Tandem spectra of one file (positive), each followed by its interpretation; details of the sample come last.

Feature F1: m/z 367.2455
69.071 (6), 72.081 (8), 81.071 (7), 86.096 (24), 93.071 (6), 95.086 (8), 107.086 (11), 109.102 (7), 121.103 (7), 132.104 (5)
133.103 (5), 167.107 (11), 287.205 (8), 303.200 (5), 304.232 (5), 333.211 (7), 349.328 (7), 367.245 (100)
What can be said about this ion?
Low-mass fragments fit 109.102 C8H13+, 107.086 C8H11+, 95.086 C7H11+, 93.071 C7H9+, 86.096 C5H12N+, 81.071 C6H9+, 72.081 C4H10N+, 69.071 C5H9+. Observed at 4.6 min.

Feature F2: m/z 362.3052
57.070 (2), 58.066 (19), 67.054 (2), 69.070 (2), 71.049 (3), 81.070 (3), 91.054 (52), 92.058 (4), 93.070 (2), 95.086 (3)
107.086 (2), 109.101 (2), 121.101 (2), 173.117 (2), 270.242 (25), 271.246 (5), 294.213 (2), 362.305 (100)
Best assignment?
[M]+ of C23H40NO2; probably C[N+](C)(CCCCCCCCCCCCCC(=O)O)Cc1ccccc1 or a near isomer. Likely class: Benzene and substituted derivatives. Confidence 0.74. Observed at 4.4 min.
Peak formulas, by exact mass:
- 58.066: C3H8N+
- 67.054: C5H7+
- 71.049: C4H7O+
- 81.070: C6H9+
- 91.054: C7H7+
- 93.070: C7H9+
- 95.086: C7H11+
- 109.101: C8H13+
- 270.242: C16H32NO2+ loss of C7H8
- 362.305: C23H40NO2+ precursor
Structure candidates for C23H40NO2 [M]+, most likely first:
- 0.74 C[N+](C)(CCCCCCCCCCCCCC(=O)O)Cc1ccccc1
- 0.26 not listed

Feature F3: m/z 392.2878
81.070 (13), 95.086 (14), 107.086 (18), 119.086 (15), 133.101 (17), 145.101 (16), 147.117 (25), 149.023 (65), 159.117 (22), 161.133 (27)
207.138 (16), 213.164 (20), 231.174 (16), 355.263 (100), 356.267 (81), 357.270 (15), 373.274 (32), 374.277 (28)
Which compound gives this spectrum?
Ion formula probably C24H39O4+. Likely class: Steroids and steroid derivatives. The selected precursor is its M+1 isotope peak. Confidence 0.86. Observed at 4.3 min.

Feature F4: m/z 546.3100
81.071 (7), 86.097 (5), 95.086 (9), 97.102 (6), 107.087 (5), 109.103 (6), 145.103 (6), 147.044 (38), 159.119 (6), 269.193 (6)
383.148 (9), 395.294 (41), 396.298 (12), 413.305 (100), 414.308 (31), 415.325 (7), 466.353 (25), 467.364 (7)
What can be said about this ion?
Ion formula probably C27H48NO8S+. A better scan would help confirm this. Observed at 4.5 min.

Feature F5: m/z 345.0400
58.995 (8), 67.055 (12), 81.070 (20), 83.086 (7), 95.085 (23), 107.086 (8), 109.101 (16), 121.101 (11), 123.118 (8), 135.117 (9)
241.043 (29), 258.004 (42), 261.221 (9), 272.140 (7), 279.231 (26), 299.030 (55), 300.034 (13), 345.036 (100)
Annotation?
Low-mass fragments fit 135.117 C10H15+, 121.101 C9H13+, 109.101 C8H13+, 107.086 C8H11+, 95.085 C7H11+, 83.086 C6H11+, 81.070 C6H9+, 67.055 C5H7+. Observed at 4.4 min.

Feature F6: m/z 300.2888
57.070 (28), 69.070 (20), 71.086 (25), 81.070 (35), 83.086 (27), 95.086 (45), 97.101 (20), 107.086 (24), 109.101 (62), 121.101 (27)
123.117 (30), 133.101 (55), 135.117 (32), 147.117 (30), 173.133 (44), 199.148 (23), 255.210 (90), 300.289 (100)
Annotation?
Composition C18H38NO2+; not identified further. A better scan would help confirm this. Confidence 0.97. Observed at 4.4 min.
Peak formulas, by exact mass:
- 57.070: C4H9+
- 69.070: C5H9+
- 71.086: C5H11+
- 81.070: C6H9+
- 83.086: C6H11+
- 95.086: C7H11+
- 97.101: C7H13+
- 107.086: C8H11+ loss of C10H27NO2
- 109.101: C8H13+ loss of C10H25NO2
- 121.101: C9H13+ loss of C9H25NO2
- 123.117: C9H15+ loss of C9H23NO2
- 133.101: C10H13+ loss of C8H25NO2
- 135.117: C10H15+ loss of C8H23NO2
- 147.117: C11H15+ loss of C7H23NO2
- 300.289: C18H38NO2+ precursor

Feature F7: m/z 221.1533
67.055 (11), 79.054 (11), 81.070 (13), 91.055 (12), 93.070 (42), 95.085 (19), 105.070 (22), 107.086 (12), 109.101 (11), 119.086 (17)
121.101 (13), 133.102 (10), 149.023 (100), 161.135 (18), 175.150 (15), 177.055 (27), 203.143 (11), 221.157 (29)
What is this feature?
Composition C14H21O2+; not identified further. Confidence 0.99. Observed at 4.5 min.
Peak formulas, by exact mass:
- 67.055: C5H7+ loss of C9H14O2
- 79.054: C6H7+ loss of C8H14O2
- 81.070: C6H9+ loss of C8H12O2
- 91.055: C7H7+ loss of C7H14O2
- 93.070: C7H9+ loss of C7H12O2
- 95.085: C7H11+ loss of C7H10O2
- 105.070: C8H9+ loss of C6H12O2
- 107.086: C8H11+ loss of C6H10O2
- 109.101: C8H13+ loss of C6H8O2
- 119.086: C9H11+ loss of C5H10O2
- 121.101: C9H13+ loss of C5H8O2
- 133.102: C10H13+ loss of C4H8O2
- 203.143: C14H19O+ loss of H2O

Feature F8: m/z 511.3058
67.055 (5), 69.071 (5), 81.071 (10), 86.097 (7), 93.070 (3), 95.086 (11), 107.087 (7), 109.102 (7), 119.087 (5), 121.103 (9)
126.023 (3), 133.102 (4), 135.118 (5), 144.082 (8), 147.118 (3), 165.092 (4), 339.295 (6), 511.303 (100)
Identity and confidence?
Low-mass fragments fit 147.118 C11H15+, 135.118 C10H15+, 133.102 C10H13+, 119.087 C9H11+, 109.102 C8H13+, 107.087 C8H11+, 95.086 C7H11+, 93.070 C7H9+, 86.097 C5H12N+, 81.071 C6H9+, 69.071 C5H9+, 67.055 C5H7+. Observed at 4.5 min.

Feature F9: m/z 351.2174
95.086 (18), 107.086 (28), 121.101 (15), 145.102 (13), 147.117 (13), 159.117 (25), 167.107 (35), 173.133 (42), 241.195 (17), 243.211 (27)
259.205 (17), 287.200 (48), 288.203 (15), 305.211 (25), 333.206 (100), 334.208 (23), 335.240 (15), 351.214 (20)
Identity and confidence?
C20H31O5+; most likely C20H30O5 as [M+H]+. No structure assigned. A better scan would help confirm this. Confidence 0.86. Observed at 4.4 min.
Peak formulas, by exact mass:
- 95.086: C7H11+
- 107.086: C8H11+
- 121.101: C9H13+
- 145.102: C11H13+
- 147.117: C11H15+
- 159.117: C12H15+ loss of C8H16O5
- 167.107: C10H15O2+ loss of C10H16O3
- 173.133: C13H17+ loss of C7H14O5
- 241.195: C18H25+ loss of C2H6O5
- 243.211: C18H27+ loss of C2H4O5
- 259.205: C18H27O+ loss of C2H4O4
- 287.200: C19H27O2+ loss of CH2O2 + H2O
- 305.211: C19H29O3+ loss of CH2O2
- 333.206: C20H29O4+ loss of H2O
- 351.214: C20H31O5+ precursor

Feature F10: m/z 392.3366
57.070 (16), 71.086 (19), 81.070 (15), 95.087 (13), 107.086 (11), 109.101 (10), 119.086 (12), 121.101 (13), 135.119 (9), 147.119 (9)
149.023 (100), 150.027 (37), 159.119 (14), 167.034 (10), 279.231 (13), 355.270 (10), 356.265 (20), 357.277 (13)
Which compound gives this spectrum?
Low-mass fragments fit 121.101 C9H13+, 119.086 C9H11+, 109.101 C8H13+, 107.086 C8H11+, 95.087 C7H11+, 81.070 C6H9+, 71.086 C5H11+, 57.070 C4H9+. Observed at 4.5 min.

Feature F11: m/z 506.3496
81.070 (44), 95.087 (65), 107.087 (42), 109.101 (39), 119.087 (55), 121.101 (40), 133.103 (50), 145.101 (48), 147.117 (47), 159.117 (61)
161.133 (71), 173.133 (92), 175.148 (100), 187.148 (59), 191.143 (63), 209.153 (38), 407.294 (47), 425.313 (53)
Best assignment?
Ion formula probably C29H48NO6+. A better scan would help confirm this. Confidence 0.84. Observed at 4.4 min.
Peak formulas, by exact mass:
- 81.070: C6H9+
- 95.087: C7H11+
- 107.087: C8H11+
- 109.101: C8H13+
- 121.101: C9H13+
- 145.101: C11H13+
- 147.117: C11H15+
- 159.117: C12H15+
- 161.133: C12H17+
- 173.133: C13H17+
- 175.148: C13H19+
- 187.148: C14H19+
- 191.143: C13H19O+
- 209.153: C13H21O2+
- 407.294: C28H39O2+ loss of CH9NO4

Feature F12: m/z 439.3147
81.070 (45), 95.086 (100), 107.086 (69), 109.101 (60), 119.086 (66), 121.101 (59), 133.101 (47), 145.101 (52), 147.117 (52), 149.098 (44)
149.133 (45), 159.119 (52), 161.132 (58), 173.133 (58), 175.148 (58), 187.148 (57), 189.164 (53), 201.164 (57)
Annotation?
Ion formula probably C27H44NaO3+. Another ion of the same compound would help confirm this. Confidence 0.79. Observed at 4.5 min.
Peak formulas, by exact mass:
- 81.070: C6H9+
- 95.086: C7H11+
- 107.086: C8H11+
- 109.101: C8H13+
- 119.086: C9H11+
- 121.101: C9H13+
- 133.101: C10H13+
- 145.101: C11H13+
- 147.117: C11H15+
- 149.133: C11H17+
- 161.132: C12H17+
- 173.133: C13H17+
- 175.148: C13H19+
- 187.148: C14H19+
- 189.164: C14H21+
- 201.164: C15H21+

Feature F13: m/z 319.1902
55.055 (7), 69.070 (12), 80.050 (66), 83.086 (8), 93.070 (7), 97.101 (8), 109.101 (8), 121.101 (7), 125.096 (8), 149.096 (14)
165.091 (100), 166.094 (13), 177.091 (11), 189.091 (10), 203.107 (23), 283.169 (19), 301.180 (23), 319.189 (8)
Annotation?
C19H27O4+; most likely C19H26O4 as [M+H]+. No structure assigned. Confidence 0.82. Observed at 4.4 min.
Peak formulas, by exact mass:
- 55.055: C4H7+
- 69.070: C5H9+
- 83.086: C6H11+
- 93.070: C7H9+
- 97.101: C7H13+
- 109.101: C8H13+
- 121.101: C9H13+ loss of C10H14O4
- 125.096: C8H13O+ loss of C11H14O3
- 149.096: C10H13O+ loss of C9H14O3
- 165.091: C10H13O2+ loss of C9H14O2
- 177.091: C11H13O2+ loss of C8H14O2
- 189.091: C12H13O2+ loss of C7H14O2
- 203.107: C13H15O2+ loss of C6H12O2
- 283.169: C19H23O2+ loss of 2 H2O
- 301.180: C19H25O3+ loss of H2O
- 319.189: C19H27O4+ precursor
Structure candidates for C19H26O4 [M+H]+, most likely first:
- 0.12 Cc1c(C)c2c(c(C)c1O)C=CC(C)(CCCC(C)C(=O)O)O2 (in silico)
- 0.88 not listed

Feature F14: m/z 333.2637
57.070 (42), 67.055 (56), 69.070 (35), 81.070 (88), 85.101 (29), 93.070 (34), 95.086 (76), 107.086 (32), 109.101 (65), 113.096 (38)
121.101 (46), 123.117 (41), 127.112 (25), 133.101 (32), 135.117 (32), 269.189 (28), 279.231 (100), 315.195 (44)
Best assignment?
Precursor loses 3 H2O to 279.231. Low-mass fragments fit 135.117 C10H15+, 133.101 C10H13+, 123.117 C9H15+, 121.101 C9H13+, 109.101 C8H13+, 107.086 C8H11+, 95.086 C7H11+, 93.070 C7H9+, 85.101 C6H13+, 81.070 C6H9+, 69.070 C5H9+, 67.055 C5H7+, 57.070 C4H9+. Observed at 4.5 min.

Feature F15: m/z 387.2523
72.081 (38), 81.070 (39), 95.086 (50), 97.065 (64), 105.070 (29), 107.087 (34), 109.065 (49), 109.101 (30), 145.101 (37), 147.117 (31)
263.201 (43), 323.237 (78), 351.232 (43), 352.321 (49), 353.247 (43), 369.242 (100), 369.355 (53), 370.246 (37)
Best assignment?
C24H35O4+; most likely C24H34O4 as [M+H]+. No structure assigned. Likely class: Steroids and steroid derivatives. Confidence 0.87. Observed at 4.5 min.
Peak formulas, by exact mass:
- 81.070: C6H9+
- 95.086: C7H11+
- 97.065: C6H9O+
- 105.070: C8H9+
- 107.087: C8H11+
- 109.065: C7H9O+
- 109.101: C8H13+
- 145.101: C11H13+
- 147.117: C11H15+
- 263.201: C17H27O2+ loss of C7H8O2
- 323.237: C23H31O+ loss of CH2O2 + H2O
- 351.232: C24H31O2+ loss of 2 H2O
- 369.242: C24H33O3+ loss of H2O
Structure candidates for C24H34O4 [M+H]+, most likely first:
- 0.41 3,12-Dioxochol-4-en-24-oic Acid, CC(CCC(=O)O)C1CCC2C3CCC4=CC(=O)CCC4(C)C3CC(=O)C12C
- 0.59 not listed

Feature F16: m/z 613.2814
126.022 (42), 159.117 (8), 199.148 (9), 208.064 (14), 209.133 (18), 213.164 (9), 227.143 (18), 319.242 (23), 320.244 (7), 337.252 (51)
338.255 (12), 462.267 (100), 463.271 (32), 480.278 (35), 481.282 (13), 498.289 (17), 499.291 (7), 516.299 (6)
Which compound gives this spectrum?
Tentatively 3-Sulfocholyltaurine, CC(CCC(=O)NCCS(=O)(=O)O)C1CCC2C3C(O)CC4CC(OS(=O)(=O)O)CCC4(C)C3CC(O)C12C or a related isomer (C26H45NO10S2, [M+NH4]+). Likely class: Steroids and steroid derivatives. Confidence 0.52. Observed at 4.5 min.
Peak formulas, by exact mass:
- 126.022: C2H8NO3S+
- 159.117: C12H15+
- 199.148: C15H19+
- 208.064: C7H14NO4S+
- 213.164: C16H21+
- 227.143: C16H19O+
- 498.289: C23H48NO6S2+ loss of C3HNO4
- 516.299: C26H46NO7S+ loss of H3NO3S
Structure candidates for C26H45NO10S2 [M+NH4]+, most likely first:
- 0.28 3-Sulfocholyltaurine, CC(CCC(=O)NCCS(=O)(=O)O)C1CCC2C3C(O)CC4CC(OS(=O)(=O)O)CCC4(C)C3CC(O)C12C
- 0.14 CC(CCC(=O)NCCS(=O)(=O)O)C1CCC2C3C(OS(=O)(=O)O)CC4CC(O)CCC4(C)C3CC(O)C12C
- 0.03 CC(CCC(=O)NCCS(=O)(=O)O)C1CCC2C3C(O)CC4CC(O)CCC4(C)C3CC(OS(=O)(=O)O)C12C (in silico)
- 0.55 not listed

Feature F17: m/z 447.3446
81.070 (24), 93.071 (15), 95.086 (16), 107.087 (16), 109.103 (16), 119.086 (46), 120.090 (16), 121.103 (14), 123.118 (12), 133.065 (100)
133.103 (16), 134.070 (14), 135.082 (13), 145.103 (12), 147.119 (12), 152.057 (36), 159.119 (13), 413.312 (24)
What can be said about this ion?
Low-mass fragments fit 119.086 C9H11+, 109.103 C8H13+, 107.087 C8H11+, 95.086 C7H11+, 93.071 C7H9+, 81.070 C6H9+. Observed at 4.4 min.

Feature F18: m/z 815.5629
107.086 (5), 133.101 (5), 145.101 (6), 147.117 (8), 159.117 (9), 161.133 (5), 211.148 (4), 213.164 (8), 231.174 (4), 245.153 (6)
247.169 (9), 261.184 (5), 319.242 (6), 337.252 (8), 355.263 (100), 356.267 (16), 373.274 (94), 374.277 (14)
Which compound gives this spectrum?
Low-mass fragments fit 161.133 C12H17+, 159.117 C12H15+, 147.117 C11H15+, 145.101 C11H13+, 107.086 C8H11+. Observed at 4.3 min.

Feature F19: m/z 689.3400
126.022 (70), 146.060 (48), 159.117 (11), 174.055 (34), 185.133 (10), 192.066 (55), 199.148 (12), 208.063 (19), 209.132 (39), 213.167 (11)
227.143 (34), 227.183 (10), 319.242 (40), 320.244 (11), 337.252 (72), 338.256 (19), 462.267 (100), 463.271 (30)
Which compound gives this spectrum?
Low-mass fragments fit 159.117 C12H15+. Observed at 4.4 min.

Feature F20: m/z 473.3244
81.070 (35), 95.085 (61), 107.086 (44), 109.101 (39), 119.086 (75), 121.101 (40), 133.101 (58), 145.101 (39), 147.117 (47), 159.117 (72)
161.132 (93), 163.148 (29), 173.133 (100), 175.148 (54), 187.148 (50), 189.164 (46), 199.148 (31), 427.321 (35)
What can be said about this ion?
C29H45O5+; most likely C29H44O5 as [M+H]+. No structure assigned. A better scan would help confirm this. Confidence 0.80. Observed at 4.4 min.
Peak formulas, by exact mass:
- 81.070: C6H9+
- 95.085: C7H11+
- 107.086: C8H11+
- 109.101: C8H13+
- 119.086: C9H11+
- 121.101: C9H13+
- 133.101: C10H13+
- 145.101: C11H13+
- 147.117: C11H15+
- 159.117: C12H15+
- 161.132: C12H17+
- 163.148: C12H19+
- 173.133: C13H17+
- 175.148: C13H19+
- 187.148: C14H19+
- 189.164: C14H21+
- 199.148: C15H19+
- 427.321: C28H43O3+ loss of CH2O2

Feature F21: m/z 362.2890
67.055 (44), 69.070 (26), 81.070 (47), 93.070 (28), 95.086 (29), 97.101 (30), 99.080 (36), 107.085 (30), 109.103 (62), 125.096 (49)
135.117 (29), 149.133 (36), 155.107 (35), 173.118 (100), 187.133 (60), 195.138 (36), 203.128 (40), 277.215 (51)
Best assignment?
C19H40NO5+; most likely C19H36O5 as [M+NH4]+. No structure assigned. Likely class: Fatty Acyls. Confidence 0.97. Observed at 4.5 min.
Peak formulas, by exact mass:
- 67.055: C5H7+
- 69.070: C5H9+
- 81.070: C6H9+
- 93.070: C7H9+
- 95.086: C7H11+
- 97.101: C7H13+
- 99.080: C6H11O+
- 107.085: C8H11+
- 109.103: C8H13+
- 125.096: C8H13O+
- 135.117: C10H15+
- 149.133: C11H17+
- 155.107: C9H15O2+
- 173.118: C9H17O3+ loss of C10H23NO2
- 187.133: C10H19O3+ loss of C9H21NO2
- 195.138: C12H19O2+ loss of C7H21NO3
- 203.128: C10H19O4+ loss of C9H21NO
- 277.215: C18H29O2+ loss of CH11NO3

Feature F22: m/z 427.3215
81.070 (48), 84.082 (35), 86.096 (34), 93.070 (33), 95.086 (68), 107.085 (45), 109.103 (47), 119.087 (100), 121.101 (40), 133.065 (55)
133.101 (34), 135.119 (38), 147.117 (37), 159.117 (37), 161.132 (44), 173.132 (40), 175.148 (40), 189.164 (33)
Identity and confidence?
Low-mass fragments fit 173.132 C13H17+, 161.132 C12H17+, 159.117 C12H15+, 147.117 C11H15+, 133.101 C10H13+, 121.101 C9H13+, 109.103 C8H13+, 107.085 C8H11+, 95.086 C7H11+, 93.070 C7H9+, 86.096 C5H12N+, 84.082 C5H10N+, 81.070 C6H9+. Observed at 4.5 min.

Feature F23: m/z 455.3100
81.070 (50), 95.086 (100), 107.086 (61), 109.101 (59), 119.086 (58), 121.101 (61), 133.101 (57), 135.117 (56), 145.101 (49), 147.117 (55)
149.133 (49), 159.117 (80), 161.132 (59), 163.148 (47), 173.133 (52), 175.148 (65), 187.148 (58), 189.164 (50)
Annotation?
Ion formula probably C27H44NaO4+. Another ion of the same compound would help confirm this. Confidence 0.86. Observed at 4.6 min.
Peak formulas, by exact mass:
- 81.070: C6H9+
- 95.086: C7H11+
- 107.086: C8H11+
- 109.101: C8H13+
- 119.086: C9H11+
- 121.101: C9H13+
- 133.101: C10H13+
- 135.117: C10H15+
- 145.101: C11H13+
- 147.117: C11H15+
- 149.133: C11H17+
- 159.117: C12H15+
- 161.132: C12H17+
- 163.148: C12H19+
- 173.133: C13H17+
- 175.148: C13H19+
- 187.148: C14H19+
- 189.164: C14H21+

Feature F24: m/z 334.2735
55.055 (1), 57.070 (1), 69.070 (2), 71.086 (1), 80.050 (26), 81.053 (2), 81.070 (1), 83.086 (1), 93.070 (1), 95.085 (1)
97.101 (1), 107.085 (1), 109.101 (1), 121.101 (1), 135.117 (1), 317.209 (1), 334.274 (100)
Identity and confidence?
[M]+ of C21H36NO2; probably 16-pyridin-1-ium-1-ylhexadecanoic acid, O=C(O)CCCCCCCCCCCCCCC[n+]1ccccc1 or a near isomer. Confidence 0.72. Observed at 4.3 min.
Peak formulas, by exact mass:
- 57.070: C4H9+
- 69.070: C5H9+
- 80.050: C5H6N+
- 83.086: C6H11+
- 97.101: C7H13+
- 334.274: C21H36NO2+ precursor
Structure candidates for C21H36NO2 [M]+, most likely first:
- 0.72 16-pyridin-1-ium-1-ylhexadecanoic acid, O=C(O)CCCCCCCCCCCCCCC[n+]1ccccc1
- 0.28 not listed

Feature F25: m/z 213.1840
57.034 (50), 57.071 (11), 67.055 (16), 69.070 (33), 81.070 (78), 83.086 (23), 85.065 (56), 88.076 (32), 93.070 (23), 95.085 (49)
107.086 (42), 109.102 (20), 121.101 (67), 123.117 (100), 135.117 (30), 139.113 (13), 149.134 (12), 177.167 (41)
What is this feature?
C13H25O2+; most likely C13H24O2 as [M+H]+. No structure assigned. Confidence 0.88. Observed at 4.3 min.
Peak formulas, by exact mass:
- 57.034: C3H5O+ loss of C10H20O
- 57.071: C4H9+ loss of C9H16O2
- 67.055: C5H7+ loss of C8H18O2
- 69.070: C5H9+ loss of C8H16O2
- 81.070: C6H9+ loss of C7H16O2
- 83.086: C6H11+ loss of C7H14O2
- 85.065: C5H9O+ loss of C8H16O
- 93.070: C7H9+ loss of C6H16O2
- 95.085: C7H11+ loss of C6H14O2
- 107.086: C8H11+ loss of C5H14O2
- 109.102: C8H13+ loss of C5H12O2
- 123.117: C9H15+ loss of C4H10O2
- 135.117: C10H15+ loss of C3H10O2
- 149.134: C11H17+ loss of C2H8O2

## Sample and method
Species: Mus musculus
Mass spectrometer: Q Exactive
Material: feces
Medium: high-fat diet
Time: age 10 weeks
Health: healthy
Method: RPLC positive mode Q Exactive
Treatment: air (control)
Genotype: Ldlr knockout
Study: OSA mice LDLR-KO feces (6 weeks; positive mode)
